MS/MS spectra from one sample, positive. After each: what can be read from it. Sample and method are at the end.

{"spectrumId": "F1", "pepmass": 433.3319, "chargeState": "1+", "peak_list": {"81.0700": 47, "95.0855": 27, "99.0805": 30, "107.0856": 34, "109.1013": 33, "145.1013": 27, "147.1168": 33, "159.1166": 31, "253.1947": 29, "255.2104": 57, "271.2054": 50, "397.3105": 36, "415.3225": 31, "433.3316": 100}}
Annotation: Precursor loses H2O to 415.3225, 2 H2O to 397.3105. By mass alone: 159.1166 C12H15+, 147.1168 C11H15+, 145.1013 C11H13+, 109.1013 C8H13+, 107.0856 C8H11+, 95.0855 C7H11+, 81.0700 C6H9+. No confident formula. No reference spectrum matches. Elutes at 3.6 min.

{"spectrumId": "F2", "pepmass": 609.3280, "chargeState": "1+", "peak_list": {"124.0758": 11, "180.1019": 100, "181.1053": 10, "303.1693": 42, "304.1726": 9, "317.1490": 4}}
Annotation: Tentative composition C33H45N4O7+. Confidence 0.87. Elutes at 3.6 min.
Peak assignments: 124.0758 = C7H10NO+ | 180.1019 = C10H14NO2+ | 303.1693 = C17H23N2O3+ | 317.1490 = C17H21N2O4+

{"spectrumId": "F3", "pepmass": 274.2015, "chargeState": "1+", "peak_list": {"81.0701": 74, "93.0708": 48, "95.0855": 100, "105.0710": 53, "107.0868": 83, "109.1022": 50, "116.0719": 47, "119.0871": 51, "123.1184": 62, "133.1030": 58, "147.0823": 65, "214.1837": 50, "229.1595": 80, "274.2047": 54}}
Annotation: By mass alone: 109.1022 C8H13+, 95.0855 C7H11+, 81.0701 C6H9+. No confident formula. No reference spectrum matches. Elutes at 3.6 min.

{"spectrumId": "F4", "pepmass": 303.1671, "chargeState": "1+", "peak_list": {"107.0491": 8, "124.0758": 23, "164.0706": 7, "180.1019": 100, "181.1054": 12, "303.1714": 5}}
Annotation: Likely formula C17H22N2O3 ([M+H]+, ion C17H23N2O3+). Confidence 0.72. Elutes at 3.6 min.
Peak assignments: 107.0491 = C7H7O+ | 124.0758 = C7H10NO+ | 164.0706 = C9H10NO2+ | 180.1019 = C10H14NO2+ | 303.1714 = C17H23N2O3+ (precursor)

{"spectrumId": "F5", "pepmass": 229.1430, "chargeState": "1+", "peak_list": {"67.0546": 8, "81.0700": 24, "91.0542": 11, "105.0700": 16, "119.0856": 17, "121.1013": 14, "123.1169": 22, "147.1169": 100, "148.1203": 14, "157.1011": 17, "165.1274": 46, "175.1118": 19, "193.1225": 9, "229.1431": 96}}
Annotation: Probably FA 12:2;O2, C12H20O4, as [M+H]+. Confidence 0.77. Elutes at 3.6 min.
Peak assignments: 67.0546 = C5H7+ | 81.0700 = C6H9+ | 91.0542 = C7H7+ | 105.0700 = C8H9+ | 119.0856 = C9H11+ | 121.1013 = C9H13+ | 123.1169 = C9H15+ | 147.1169 = C11H15+ (CH6O4 lost) | 157.1011 = C12H13+ (H8O4 lost) | 165.1274 = C11H17O+ (CH2O2 + H2O lost) | 175.1118 = C12H15O+ (3 H2O lost) | 193.1225 = C12H17O2+ (2 H2O lost) | 229.1431 = C12H21O4+ (precursor)

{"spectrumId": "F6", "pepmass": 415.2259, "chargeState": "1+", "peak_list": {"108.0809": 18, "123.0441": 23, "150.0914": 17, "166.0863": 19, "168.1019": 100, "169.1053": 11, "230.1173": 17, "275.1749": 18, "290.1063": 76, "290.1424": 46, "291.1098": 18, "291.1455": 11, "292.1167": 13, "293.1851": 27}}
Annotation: Tentative composition C23H31N2O5+. A better scan would help confirm this. Confidence 0.77. Elutes at 3.6 min.
Peak assignments: 108.0809 = C7H10N+ | 123.0441 = C7H7O2+ | 150.0914 = C9H12NO+ | 166.0863 = C9H12NO2+ | 168.1019 = C9H14NO2+ | 230.1173 = C14H16NO2+ | 275.1749 = C16H23N2O2+ | 292.1167 = C15H18NO5+ | 293.1851 = C16H25N2O3+

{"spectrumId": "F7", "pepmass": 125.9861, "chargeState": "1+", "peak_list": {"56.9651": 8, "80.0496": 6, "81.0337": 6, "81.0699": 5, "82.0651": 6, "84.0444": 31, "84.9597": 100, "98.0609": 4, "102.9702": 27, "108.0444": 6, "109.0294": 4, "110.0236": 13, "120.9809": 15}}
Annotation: Probably not a sample metabolite as such: calcium adduct ion, CaC3H4NO2+. Confidence 0.65. Elutes at 3.6 min.

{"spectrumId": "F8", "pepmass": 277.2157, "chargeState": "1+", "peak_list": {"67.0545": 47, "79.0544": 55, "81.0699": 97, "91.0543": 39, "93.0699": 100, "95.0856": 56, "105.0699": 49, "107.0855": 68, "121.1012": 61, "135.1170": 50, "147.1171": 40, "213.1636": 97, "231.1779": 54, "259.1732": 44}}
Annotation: Ranked ion formulas (unconfirmed): C18H29O2+ 0.79. Assuming C18H29O2+: fragments: 213.1636 C16H21+, 147.1171 C11H15+, 135.1170 C10H15+, 121.1012 C9H13+, 107.0855 C8H11+, 105.0699 C8H9+, 95.0856 C7H11+, 93.0699 C7H9+, 91.0543 C7H7+, 81.0699 C6H9+, 79.0544 C6H7+, 67.0545 C5H7+. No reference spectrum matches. Elutes at 3.6 min.

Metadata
Organism or sample type: Mus musculus
Instrument: Q-Exactive
Preparation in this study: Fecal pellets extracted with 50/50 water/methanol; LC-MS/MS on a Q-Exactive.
Run details: genotype: LDLR knockout; dose: 8 weeks; cage: 2; setting: In chamber; treatment: intermittent hypoxia (IHH); material: feces; time: collection 14; extract: 50/50 water/methanol; latitude and longitude as deposited: 32.84 N, 117.26 W; medium: high-fat diet
Dataset: Mouse Fecal Metabolites
Tags: Mouse, Fecal, Feces
Repository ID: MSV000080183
